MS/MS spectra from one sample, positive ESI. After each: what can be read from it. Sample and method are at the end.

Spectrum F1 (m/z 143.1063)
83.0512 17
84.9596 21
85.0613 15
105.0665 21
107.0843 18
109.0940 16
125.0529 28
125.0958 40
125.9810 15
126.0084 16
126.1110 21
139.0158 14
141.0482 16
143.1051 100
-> Ion formula C8H15O2+; adduct and structure open. Much of the strong signal is not assigned to this ion. RT = 109 s

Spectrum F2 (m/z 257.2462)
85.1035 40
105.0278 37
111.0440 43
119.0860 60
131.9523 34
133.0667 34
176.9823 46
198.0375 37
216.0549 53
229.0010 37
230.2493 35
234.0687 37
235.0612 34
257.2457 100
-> Tentative composition C16H33O2+. Much of the strong signal is not assigned to this ion. RT = 104 s

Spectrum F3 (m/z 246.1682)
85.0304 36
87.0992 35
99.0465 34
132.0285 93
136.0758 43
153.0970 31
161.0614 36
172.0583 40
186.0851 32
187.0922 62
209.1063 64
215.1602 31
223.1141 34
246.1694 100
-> Tentative composition C12H24NO4+. A better scan would help confirm this. Much of the strong signal is not assigned to this ion. RT = 130 s

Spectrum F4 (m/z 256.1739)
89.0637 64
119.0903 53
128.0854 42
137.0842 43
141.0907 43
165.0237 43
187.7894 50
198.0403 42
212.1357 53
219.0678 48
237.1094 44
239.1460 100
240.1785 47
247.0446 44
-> Tentative composition C10H26NO6+. A better scan would help confirm this. Much of the strong signal is not assigned to this ion. RT = 124 s

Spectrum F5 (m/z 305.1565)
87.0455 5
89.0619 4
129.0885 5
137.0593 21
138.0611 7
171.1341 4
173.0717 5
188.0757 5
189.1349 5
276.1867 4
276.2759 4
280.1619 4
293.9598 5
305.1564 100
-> Ion formula C12H26NaO7+; adduct and structure open. Another ion of the same compound would help confirm this. RT = 137 s

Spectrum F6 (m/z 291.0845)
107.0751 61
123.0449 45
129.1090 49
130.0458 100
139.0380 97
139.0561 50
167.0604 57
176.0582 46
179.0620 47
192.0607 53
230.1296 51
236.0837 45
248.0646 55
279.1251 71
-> Ion formula C15H15O6+; adduct and structure open. A better scan would help confirm this. Much of the strong signal is not assigned to this ion. RT = 133 s

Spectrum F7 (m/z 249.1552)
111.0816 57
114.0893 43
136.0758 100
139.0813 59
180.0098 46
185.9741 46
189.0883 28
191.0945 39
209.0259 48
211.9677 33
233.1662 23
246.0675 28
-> Tentative composition C12H22N2NaO2+. Another ion of the same compound would help confirm this. Much of the strong signal is not assigned to this ion. RT = 93 s

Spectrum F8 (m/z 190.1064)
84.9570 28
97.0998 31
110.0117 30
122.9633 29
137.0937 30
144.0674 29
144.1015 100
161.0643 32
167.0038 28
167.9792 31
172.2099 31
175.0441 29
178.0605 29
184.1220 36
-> Tentative composition C8H16NO4+. Much of the strong signal is not assigned to this ion. RT = 134 s

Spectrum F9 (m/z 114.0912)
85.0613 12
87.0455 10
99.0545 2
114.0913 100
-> Tentative composition C6H12NO+. A better scan would help confirm this. RT = 57 s

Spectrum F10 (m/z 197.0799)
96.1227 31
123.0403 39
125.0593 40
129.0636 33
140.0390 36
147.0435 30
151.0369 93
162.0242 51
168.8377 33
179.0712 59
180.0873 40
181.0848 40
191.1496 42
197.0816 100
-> C10H13O4+; most likely C10H12O4 as [M+H]+. No structure assigned. Much of the strong signal is not assigned to this ion. RT = 144 s

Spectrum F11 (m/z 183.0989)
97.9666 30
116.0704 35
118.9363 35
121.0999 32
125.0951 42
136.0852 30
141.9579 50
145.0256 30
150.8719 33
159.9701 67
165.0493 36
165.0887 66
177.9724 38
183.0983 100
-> Neutral losses: H2O to 165.0887. By mass alone: 116.0704 C5H10NO2+. RT = 89 s

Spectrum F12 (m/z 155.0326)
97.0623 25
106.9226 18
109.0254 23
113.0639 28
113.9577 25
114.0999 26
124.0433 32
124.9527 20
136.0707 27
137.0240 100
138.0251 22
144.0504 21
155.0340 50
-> C7H7O4+; most likely C7H6O4 as [M+H]+. No structure assigned. RT = 112 s

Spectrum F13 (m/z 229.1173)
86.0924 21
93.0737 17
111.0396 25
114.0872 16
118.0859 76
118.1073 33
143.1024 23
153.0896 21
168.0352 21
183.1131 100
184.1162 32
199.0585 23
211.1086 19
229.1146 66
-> Neutral losses: CH2O2 to 183.1131. By mass alone: 118.0859 C5H12NO2+. RT = 112 s

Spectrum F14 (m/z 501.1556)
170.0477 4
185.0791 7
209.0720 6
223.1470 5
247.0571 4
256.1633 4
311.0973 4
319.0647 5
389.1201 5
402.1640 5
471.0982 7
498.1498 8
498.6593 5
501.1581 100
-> Ion formula C20H30NaO13+; adduct and structure open. Another ion of the same compound would help confirm this. Confidence 0.92. RT = 144 s.
Fragment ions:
223.1470 C17H19+
247.0571 C11H12NaO5+
311.0973 C11H19O10+
501.1581 C20H30NaO13+ precursor

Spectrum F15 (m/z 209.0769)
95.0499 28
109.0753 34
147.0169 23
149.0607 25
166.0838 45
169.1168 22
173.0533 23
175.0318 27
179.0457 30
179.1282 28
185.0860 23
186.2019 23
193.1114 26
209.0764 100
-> Tentative composition C9H14NaO4+. Another ion of the same compound would help confirm this. Much of the strong signal is not assigned to this ion. RT = 145 s

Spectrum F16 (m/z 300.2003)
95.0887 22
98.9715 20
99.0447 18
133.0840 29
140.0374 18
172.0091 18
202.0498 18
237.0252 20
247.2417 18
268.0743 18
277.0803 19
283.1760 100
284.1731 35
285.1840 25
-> Ion formula C12H30NO7+; adduct and structure open. A better scan would help confirm this. Much of the strong signal is not assigned to this ion. RT = 136 s

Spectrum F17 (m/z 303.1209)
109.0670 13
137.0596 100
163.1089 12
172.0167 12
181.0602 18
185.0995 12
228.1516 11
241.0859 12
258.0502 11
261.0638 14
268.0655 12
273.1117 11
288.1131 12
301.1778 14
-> Tentative composition C17H19O5+. RT = 138 s

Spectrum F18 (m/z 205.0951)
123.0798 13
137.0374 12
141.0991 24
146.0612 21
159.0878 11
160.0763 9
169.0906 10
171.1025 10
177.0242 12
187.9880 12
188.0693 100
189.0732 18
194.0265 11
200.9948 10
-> Tentative composition C11H13N2O2+. RT = 74 s

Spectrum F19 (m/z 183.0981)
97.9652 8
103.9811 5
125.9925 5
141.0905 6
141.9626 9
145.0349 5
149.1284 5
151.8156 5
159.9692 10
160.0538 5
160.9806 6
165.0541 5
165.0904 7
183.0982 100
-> Tentative composition C6H11N6O+. This spectrum alone may not be enough to confirm it. RT = 113 s

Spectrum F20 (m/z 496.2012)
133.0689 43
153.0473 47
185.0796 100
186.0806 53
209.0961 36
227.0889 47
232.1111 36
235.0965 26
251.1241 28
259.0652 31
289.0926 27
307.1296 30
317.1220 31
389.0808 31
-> Tentative composition C20H34NO13+. Another ion of the same compound would help confirm this. RT = 144 s

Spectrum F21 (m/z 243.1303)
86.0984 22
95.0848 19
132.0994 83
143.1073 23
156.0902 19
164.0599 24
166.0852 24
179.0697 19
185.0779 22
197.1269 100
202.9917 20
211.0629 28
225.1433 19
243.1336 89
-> By mass alone: 143.1073 C8H15O2+. RT = 144 s

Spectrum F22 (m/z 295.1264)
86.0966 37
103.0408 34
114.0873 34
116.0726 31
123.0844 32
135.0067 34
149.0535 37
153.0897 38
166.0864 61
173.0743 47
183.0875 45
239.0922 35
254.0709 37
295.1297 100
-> By mass alone: 86.0966 C5H12N+. RT = 127 s

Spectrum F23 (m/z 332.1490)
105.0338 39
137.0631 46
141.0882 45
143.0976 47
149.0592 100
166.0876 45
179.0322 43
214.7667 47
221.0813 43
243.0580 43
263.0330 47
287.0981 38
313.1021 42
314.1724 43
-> Tentative composition C18H22NO5+. Much of the strong signal is not assigned to this ion. RT = 118 s

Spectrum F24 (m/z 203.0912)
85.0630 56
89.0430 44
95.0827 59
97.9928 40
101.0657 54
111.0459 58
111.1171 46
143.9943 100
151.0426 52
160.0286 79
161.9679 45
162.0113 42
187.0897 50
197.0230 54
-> Unassigned. RT = 119 s

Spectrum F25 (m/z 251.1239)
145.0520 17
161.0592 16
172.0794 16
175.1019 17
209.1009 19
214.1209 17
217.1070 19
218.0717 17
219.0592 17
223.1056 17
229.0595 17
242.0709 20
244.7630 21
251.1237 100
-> Tentative composition C12H20NaO4+. Another ion of the same compound would help confirm this. Much of the strong signal is not assigned to this ion. RT = 142 s

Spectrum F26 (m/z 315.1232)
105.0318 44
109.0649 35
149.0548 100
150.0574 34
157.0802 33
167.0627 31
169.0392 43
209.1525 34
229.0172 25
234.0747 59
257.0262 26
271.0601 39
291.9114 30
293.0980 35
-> Tentative composition C18H19O5+. A better scan would help confirm this. Much of the strong signal is not assigned to this ion. RT = 78 s

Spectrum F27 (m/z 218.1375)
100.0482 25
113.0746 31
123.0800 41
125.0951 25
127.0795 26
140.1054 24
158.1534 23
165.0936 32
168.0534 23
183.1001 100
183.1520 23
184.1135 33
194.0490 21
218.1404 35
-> Ion formula C10H20NO4+; adduct and structure open. Much of the strong signal is not assigned to this ion. RT = 131 s

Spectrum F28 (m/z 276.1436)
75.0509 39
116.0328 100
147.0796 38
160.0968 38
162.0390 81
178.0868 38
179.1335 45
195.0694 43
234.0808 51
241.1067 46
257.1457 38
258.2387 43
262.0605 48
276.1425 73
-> Neutral losses: H2O + NH3 to 241.1067. By mass alone: 160.0968 C7H14NO3+, 116.0328 C4H6NO3+. RT = 132 s

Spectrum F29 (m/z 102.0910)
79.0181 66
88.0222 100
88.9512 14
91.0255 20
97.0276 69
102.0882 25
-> Tentative composition C5H12NO+. A better scan would help confirm this. Much of the strong signal is not assigned to this ion. RT = 89 s

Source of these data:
Organism: Homo sapiens
Acquired on: maXis
Preparation in this study: Moist swabs (50% ethanol) extracted in ethanol-water 1:1; reverse phase C18 LC, positive electrospray on a maXis Impact HD QTOF; amitriptyline as internal standard.
Extract: ethanol-water (1:1)
Material: skin swab, palm
Method: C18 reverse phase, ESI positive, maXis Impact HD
Clinical group: healthy
Data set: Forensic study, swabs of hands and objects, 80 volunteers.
